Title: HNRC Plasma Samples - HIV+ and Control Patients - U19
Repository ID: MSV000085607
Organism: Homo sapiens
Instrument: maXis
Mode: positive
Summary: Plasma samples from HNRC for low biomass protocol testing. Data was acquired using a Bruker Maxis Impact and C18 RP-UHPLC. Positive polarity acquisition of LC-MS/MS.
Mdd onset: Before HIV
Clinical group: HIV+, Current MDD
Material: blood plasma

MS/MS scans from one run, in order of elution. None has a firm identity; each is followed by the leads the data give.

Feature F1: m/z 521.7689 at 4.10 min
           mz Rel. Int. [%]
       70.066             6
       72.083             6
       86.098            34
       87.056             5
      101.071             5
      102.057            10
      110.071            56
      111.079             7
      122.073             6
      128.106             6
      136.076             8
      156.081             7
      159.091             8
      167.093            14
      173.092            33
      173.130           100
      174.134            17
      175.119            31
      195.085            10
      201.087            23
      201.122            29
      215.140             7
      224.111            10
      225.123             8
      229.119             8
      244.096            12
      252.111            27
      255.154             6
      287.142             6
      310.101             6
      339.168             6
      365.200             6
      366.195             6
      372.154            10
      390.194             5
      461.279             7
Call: Low-mass fragments fit 156.081 C11H10N+, 110.071 C5H8N3+, 101.071 C4H9N2O+, 87.056 C3H7N2O+, 86.098 C5H12N+, 70.066 C4H8N+.

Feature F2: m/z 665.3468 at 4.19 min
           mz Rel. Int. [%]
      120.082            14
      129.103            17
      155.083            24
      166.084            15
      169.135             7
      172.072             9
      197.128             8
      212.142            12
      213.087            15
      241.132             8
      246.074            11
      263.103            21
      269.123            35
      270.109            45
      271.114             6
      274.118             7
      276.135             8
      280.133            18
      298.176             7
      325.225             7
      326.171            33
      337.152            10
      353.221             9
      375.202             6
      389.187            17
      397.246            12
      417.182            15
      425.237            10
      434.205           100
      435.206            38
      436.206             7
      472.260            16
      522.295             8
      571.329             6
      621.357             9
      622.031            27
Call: Low-mass fragments fit 172.072 C6H10N3O3+, 169.135 C9H17N2O+, 129.103 C6H13N2O+, 120.082 C8H10N+.

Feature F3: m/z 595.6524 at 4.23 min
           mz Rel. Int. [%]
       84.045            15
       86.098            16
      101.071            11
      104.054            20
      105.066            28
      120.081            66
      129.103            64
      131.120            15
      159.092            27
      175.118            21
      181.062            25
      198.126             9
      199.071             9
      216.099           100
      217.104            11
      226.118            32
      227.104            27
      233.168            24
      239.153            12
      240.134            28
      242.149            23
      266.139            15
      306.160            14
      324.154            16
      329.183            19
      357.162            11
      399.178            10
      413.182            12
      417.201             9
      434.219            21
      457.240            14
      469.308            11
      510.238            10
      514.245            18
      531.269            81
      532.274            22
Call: Low-mass fragments fit 159.092 C10H11N2+, 120.081 C8H10N+, 105.066 C3H9N2O2+, 101.071 C4H9N2O+, 84.045 C4H6NO+.

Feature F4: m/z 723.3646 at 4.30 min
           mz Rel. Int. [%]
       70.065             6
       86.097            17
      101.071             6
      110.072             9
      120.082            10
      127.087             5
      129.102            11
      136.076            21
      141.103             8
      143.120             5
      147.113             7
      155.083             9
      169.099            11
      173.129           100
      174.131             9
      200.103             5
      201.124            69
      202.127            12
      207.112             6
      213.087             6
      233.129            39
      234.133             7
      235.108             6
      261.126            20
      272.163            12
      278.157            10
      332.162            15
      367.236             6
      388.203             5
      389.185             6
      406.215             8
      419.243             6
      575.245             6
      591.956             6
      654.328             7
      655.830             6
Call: Low-mass fragments fit 147.113 C6H15N2O2+, 143.120 C7H15N2O+, 141.103 C7H13N2O+, 120.082 C8H10N+, 101.071 C4H9N2O+, 86.097 C5H12N+, 70.065 C4H8N+.

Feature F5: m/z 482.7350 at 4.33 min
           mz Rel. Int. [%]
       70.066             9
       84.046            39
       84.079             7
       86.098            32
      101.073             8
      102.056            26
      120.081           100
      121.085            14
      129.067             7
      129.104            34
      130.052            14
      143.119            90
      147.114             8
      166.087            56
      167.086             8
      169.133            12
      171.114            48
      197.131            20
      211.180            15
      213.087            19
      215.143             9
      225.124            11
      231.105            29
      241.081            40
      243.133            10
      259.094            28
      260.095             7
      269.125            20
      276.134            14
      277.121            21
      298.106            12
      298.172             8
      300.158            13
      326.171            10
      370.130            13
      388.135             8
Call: Low-mass fragments fit 129.104 C6H13N2O+, 120.081 C8H10N+, 102.056 C4H8NO2+, 101.073 C4H9N2O+, 86.098 C5H12N+, 84.046 C4H6NO+, 70.066 C4H8N+.

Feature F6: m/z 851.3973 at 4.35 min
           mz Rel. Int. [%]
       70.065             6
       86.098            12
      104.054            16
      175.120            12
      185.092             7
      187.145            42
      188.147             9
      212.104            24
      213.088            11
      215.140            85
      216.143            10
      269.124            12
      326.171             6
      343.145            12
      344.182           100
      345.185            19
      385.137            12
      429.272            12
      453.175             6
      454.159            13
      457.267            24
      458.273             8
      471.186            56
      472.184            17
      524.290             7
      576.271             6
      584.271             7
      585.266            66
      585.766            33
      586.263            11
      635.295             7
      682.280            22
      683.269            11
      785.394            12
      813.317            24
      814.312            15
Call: Low-mass fragments fit 86.098 C5H12N+, 70.065 C4H8N+.

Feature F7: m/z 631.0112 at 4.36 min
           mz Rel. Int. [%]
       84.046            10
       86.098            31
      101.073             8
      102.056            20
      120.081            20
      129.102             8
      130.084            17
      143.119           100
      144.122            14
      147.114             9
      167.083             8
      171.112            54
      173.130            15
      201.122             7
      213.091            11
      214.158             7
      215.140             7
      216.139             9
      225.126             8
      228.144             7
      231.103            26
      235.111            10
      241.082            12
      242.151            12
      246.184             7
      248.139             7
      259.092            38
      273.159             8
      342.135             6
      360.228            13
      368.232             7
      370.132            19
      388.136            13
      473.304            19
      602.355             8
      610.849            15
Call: Low-mass fragments fit 143.119 C7H15N2O+, 120.081 C8H10N+, 102.056 C4H8NO2+, 84.046 C4H6NO+.

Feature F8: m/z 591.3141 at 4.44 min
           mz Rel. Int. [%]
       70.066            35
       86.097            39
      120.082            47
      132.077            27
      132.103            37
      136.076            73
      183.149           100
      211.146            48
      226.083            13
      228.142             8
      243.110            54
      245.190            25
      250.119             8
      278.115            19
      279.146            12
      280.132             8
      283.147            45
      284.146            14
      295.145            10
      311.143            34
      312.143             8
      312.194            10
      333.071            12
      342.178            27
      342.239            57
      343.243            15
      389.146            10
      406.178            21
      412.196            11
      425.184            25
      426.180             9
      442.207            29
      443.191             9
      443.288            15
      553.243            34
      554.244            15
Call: Low-mass fragments fit 132.103 C6H14NO2+, 120.082 C8H10N+, 86.097 C5H12N+, 70.066 C4H8N+.
